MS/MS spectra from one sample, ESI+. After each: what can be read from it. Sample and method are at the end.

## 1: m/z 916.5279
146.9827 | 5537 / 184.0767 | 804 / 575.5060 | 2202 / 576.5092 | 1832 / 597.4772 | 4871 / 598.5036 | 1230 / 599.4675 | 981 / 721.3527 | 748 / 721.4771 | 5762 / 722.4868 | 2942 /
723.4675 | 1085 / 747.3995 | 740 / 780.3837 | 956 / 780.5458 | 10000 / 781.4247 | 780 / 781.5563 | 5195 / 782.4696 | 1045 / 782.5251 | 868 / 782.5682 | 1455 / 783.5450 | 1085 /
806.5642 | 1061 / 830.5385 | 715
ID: Tentative composition C45H84KNO13P+. Another ion of the same compound would help confirm this. (p = 0.69). Eluted at 514 s.
Peak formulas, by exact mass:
184.0767: C12H10NO+
747.3995: C37H64O13P+
781.4247: C36H71KO13P+
782.4696: C40H74KNO9P+

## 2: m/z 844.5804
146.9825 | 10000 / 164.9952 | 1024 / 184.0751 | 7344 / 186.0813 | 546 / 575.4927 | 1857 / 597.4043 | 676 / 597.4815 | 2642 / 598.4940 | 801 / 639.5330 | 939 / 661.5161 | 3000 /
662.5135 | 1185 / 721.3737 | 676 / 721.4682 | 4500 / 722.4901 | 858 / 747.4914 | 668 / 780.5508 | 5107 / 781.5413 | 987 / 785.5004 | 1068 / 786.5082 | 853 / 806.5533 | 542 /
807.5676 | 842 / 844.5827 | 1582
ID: Tentative composition C47H84NNaO8P+. Eluted at 516 s.
Peak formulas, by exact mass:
184.0751: C12H10NO+
597.4043: C35H59NaO4P+
785.5004: C44H75NaO8P+ (C3H9N lost)
786.5082: C43H74NNaO8P+ (C4H10 lost)
844.5827: precursor

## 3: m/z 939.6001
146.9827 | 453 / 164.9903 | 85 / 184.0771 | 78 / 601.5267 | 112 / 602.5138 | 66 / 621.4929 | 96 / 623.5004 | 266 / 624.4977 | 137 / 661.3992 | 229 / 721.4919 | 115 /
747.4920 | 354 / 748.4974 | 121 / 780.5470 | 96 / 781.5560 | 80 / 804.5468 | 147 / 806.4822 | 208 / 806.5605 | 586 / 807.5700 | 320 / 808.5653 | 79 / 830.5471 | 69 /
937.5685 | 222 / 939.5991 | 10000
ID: Tentatively the lipid PI 42:6 (C51H87O13P, [M+H]+). A better scan would help confirm this. (p = 0.68). Eluted at 516 s.
Peak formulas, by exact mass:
601.5267: C36H74O4P+
661.3992: C37H57O10+
939.5991: precursor

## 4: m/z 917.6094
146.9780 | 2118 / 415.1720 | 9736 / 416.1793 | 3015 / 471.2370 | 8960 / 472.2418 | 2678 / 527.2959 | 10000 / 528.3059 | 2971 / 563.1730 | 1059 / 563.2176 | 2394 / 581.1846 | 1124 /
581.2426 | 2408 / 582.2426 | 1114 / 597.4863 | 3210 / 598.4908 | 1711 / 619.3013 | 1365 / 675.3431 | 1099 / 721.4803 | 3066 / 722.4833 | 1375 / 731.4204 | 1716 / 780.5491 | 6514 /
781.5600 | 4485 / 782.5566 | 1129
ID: Tentatively CC(C)(C)c1cc(CCC(=O)OCC(CO)(COC(=O)CCc2cc(C(C)(C)C)c(O)c(C(C)(C)C)c2)COC(=O)CCc2cc(C(C)(C)C)c(O)c(C(C)(C)C)c2)cc(C(C)(C)C)c1O (C56H84O10, [M+H]+). A better scan would help confirm this. (p = 0.68). Eluted at 517 s.
Peak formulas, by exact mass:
471.2370: C27H35O7+
527.2959: C31H43O7+
581.2426: C32H37O10+
597.4863: C39H65O4+
721.4803: C41H69O10+
731.4204: C44H59O9+
Structure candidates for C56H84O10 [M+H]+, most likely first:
CC(C)(C)c1cc(CCC(=O)OCC(CO)(COC(=O)CCc2cc(C(C)(C)C)c(O)c(C(C)(C)C)c2)COC(=O)CCc2cc(C(C)(C)C)c(O)c(C(C)(C)C)c2)cc(C(C)(C)C)c1O: 0.68
something else: 0.32

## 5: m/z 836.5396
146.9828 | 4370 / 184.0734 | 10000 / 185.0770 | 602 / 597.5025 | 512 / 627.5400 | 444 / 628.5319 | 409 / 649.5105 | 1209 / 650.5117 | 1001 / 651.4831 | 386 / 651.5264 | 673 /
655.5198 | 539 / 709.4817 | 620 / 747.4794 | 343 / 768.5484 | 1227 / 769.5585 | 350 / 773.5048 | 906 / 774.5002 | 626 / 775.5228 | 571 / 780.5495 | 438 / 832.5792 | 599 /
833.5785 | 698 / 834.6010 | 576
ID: Likely the lipid PC 38:7;O2 (C46H78NO10P, [M+H]+). (p = 0.74). Eluted at 519 s.
Peak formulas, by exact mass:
184.0734: C5H15NO4P+
628.5319: C40H70NO4+
774.5002: C44H73NO8P+ (C2H6O2 lost)
775.5228: C45H76O8P+ (CH3NO2 lost)
780.5495: C44H79NO8P+ (C2O2 lost)

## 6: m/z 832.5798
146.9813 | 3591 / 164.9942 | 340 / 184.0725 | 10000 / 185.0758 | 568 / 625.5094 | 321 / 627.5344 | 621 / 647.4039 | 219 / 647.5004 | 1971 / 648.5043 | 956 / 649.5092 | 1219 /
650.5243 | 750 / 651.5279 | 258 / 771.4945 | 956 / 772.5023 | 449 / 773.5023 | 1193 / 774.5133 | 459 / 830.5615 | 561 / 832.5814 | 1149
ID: Ion C48H83NO8P+, likely [M+H]+ of C48H82NO8P; structure open. A better scan would help confirm this. (p = 0.71). Eluted at 530 s.
Peak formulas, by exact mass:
184.0725: C5H15NO4P+
627.5344: C41H71O4+
832.5814: precursor

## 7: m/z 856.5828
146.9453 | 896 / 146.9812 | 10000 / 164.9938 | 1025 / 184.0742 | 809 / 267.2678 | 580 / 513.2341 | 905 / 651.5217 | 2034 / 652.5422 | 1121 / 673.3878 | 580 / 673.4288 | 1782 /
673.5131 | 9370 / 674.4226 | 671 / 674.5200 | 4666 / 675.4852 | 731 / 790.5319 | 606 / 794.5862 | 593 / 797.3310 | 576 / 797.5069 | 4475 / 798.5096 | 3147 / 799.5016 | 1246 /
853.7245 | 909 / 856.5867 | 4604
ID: Tentatively the lipid PC 40:6 (C48H84NO8P, [M+Na]+). (p = 0.51). Eluted at 530 s.
Peak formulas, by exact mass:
146.9453: CHNaO5P+
267.2678: C18H35O+
513.2341: C27H39NaO6P+
673.3878: C36H59NaO8P+
674.4226: C38H61NO7P+
797.5069: C45H75NaO8P+ (C3H9N lost)
798.5096: C44H74NNaO8P+ (C4H10 lost)
856.5867: precursor

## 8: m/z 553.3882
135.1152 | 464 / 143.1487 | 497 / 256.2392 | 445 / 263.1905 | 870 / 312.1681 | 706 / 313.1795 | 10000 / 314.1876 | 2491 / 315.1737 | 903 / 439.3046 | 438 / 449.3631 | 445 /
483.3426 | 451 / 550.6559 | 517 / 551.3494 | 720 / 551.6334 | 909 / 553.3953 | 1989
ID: Tentative composition C30H58NaO5S+. (p = 0.59). Eluted at 532 s.
Peak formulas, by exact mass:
313.1795: C15H30NaO3S+
483.3426: C26H52NaO4S+ (C4H6O lost)
553.3953: precursor
Structure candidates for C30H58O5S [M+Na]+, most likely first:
Didodecyl 3,3'-sulphinylbispropionate, CCCCCCCCCCCCOC(=O)CC[S+]([O-])CCC(=O)OCCCCCCCCCCCC: 0.48
something else: 0.52

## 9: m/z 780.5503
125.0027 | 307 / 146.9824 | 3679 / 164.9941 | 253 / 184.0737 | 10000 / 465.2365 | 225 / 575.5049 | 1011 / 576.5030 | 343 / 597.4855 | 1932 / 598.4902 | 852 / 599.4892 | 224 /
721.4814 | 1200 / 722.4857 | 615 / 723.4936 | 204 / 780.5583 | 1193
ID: Tentative composition C42H80NNaO8P+. Likely class: Glycerophospholipids. (p = 0.62). Eluted at 539 s.
Peak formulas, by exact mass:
721.4814: C39H71NaO8P+ (C3H9N lost)
780.5583: precursor

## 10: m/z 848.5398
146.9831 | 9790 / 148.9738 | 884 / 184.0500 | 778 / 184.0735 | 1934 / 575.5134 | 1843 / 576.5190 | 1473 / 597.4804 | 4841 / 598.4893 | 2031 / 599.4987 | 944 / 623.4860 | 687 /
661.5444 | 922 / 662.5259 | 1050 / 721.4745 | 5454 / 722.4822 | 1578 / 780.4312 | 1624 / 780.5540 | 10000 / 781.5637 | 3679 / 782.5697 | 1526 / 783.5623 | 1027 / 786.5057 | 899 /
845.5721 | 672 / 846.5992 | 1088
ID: Tentative composition C45H80NNaO10P+. Another ion of the same compound would help confirm this. (p = 0.66). Eluted at 541 s.

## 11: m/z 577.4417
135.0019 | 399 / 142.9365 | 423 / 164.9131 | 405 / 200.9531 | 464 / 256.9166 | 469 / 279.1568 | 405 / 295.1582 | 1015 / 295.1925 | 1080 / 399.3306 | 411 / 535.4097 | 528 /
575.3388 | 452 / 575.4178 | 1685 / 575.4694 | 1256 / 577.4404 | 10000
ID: Tentative composition C35H61O6+. A better scan would help confirm this. Eluted at 548 s.

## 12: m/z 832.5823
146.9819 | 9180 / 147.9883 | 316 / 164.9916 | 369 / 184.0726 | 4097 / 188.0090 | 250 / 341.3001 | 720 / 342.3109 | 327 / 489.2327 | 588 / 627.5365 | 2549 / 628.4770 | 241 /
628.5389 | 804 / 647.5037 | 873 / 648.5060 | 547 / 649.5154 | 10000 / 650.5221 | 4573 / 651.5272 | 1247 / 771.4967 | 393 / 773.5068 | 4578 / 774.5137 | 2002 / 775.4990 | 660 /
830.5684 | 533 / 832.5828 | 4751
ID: Tentative composition C46H84NNaO8P+. (p = 0.61). Eluted at 554 s.
Peak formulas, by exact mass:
773.5068: C43H75NaO8P+ (C3H9N lost)
832.5828: precursor

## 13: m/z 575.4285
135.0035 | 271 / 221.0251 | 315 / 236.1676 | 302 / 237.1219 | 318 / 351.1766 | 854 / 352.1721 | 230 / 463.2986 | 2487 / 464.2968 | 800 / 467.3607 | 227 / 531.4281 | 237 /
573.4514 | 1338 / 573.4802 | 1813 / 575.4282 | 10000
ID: Tentative composition C33H60NaO6+. A better scan would help confirm this. Eluted at 556 s.

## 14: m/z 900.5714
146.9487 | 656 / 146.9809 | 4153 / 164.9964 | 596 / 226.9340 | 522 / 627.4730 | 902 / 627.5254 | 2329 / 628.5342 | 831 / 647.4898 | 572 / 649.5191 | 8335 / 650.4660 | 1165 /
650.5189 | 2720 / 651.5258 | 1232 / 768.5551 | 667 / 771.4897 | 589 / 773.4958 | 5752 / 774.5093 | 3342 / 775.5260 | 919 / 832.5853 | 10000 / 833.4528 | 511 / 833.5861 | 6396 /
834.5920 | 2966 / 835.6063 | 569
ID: Tentative composition C49H84NNaO10P+. Another ion of the same compound would help confirm this. (p = 0.76). Eluted at 558 s.
Peak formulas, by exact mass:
146.9487: C3O5P+

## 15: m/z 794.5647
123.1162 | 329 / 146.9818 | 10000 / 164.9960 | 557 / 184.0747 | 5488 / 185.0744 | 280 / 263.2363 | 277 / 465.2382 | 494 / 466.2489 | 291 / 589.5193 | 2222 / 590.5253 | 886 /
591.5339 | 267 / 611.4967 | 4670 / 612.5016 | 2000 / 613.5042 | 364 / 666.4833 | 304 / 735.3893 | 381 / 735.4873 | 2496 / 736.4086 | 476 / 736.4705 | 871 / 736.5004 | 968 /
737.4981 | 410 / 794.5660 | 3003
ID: Tentative composition C45H81NO8P+. A better scan would help confirm this. (p = 0.77). Eluted at 559 s.
Peak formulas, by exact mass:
164.9960: C4H6O5P+
465.2382: C25H38O6P+
589.5193: C38H69O4+
794.5660: precursor

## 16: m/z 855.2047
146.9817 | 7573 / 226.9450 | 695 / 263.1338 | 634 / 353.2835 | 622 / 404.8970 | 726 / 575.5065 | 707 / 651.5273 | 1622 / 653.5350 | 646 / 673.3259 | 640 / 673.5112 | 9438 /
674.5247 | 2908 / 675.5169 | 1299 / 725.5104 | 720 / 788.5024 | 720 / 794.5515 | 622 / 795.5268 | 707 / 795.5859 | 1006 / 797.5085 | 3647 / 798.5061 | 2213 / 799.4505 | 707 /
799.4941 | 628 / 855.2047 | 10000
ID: Tentative composition C42H40NaO18+. A better scan would help confirm this. Much of the strong signal is not assigned to this ion. Eluted at 559 s.

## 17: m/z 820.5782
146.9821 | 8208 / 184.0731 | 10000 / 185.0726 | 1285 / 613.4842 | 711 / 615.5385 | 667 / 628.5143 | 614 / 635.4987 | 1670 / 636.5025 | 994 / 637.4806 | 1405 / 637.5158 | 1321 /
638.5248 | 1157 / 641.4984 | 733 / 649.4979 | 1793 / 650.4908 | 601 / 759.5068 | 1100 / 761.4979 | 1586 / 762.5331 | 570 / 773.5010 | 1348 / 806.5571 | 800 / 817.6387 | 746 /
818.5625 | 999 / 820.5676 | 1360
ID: Tentative composition C47H83NO8P+. Eluted at 560 s.
Peak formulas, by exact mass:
184.0731: C5H15NO4P+
615.5385: C40H71O4+
650.4908: C38H69NO5P+

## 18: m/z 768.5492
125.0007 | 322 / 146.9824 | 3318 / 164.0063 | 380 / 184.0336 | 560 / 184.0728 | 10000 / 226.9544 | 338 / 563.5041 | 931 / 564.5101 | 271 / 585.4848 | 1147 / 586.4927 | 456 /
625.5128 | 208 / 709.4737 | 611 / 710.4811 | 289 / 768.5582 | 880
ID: Tentative composition C43H79NO8P+. Eluted at 561 s.
Peak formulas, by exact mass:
184.0728: C5H15NO4P+
563.5041: C36H67O4+
585.4848: C38H65O4+
709.4737: C40H70O8P+ (C3H9N lost)
768.5582: precursor

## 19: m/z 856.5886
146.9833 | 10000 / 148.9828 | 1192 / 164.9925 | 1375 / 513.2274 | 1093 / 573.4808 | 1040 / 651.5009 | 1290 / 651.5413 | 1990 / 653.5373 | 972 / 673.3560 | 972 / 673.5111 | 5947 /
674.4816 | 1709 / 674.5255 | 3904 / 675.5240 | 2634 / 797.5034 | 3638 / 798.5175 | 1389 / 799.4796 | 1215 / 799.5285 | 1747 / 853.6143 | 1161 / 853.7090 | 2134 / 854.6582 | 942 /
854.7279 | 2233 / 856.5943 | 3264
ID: Ion C48H84NNaO8P+, likely [M+Na]+ of C48H84NO8P; structure open. Likely class: Glycerophospholipids. A better scan would help confirm this. (p = 0.77). Eluted at 561 s.
Peak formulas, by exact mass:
164.9925: C2H7NaO5P+
674.4816: C38H70NNaO5P+
797.5034: C45H75NaO8P+ (C3H9N lost)
799.5285: C45H77NaO8P+ (C3H7N lost)

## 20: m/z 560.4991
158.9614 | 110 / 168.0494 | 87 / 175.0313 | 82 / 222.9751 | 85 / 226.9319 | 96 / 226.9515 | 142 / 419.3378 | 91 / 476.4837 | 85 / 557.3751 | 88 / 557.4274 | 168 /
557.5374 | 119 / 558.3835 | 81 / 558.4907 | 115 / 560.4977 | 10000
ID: Tentative composition C36H66NO3+. A better scan would help confirm this. Eluted at 562 s.

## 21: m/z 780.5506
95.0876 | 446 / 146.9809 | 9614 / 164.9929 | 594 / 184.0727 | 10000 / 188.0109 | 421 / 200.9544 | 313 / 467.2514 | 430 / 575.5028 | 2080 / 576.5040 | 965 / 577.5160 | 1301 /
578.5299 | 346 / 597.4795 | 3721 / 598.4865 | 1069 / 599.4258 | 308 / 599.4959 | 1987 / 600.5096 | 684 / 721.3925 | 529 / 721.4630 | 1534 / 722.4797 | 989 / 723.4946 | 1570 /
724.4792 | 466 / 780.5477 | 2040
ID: Tentative composition C42H80NNaO8P+. Likely class: Glycerophospholipids. (p = 0.62). Eluted at 570 s.
Peak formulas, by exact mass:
467.2514: C23H41NaO6P+
723.4946: C39H73NaO8P+ (C3H7N lost)
780.5477: precursor

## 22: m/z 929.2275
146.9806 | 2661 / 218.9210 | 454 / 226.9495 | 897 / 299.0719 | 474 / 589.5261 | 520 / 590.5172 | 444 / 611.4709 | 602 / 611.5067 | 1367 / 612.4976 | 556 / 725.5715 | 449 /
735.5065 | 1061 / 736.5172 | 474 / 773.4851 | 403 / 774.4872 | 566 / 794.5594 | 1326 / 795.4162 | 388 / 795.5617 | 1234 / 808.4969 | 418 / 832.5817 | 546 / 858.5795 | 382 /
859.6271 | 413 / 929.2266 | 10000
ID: Likely siloxane background ion. A better scan would help confirm this. (p = 0.93). Eluted at 584 s.

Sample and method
Source given for the study: animalia
MS platform: maXis
Preparation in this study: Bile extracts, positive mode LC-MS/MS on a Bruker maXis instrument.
Method: positive mode LC-MS/MS, maXis
Material: bile
Dataset: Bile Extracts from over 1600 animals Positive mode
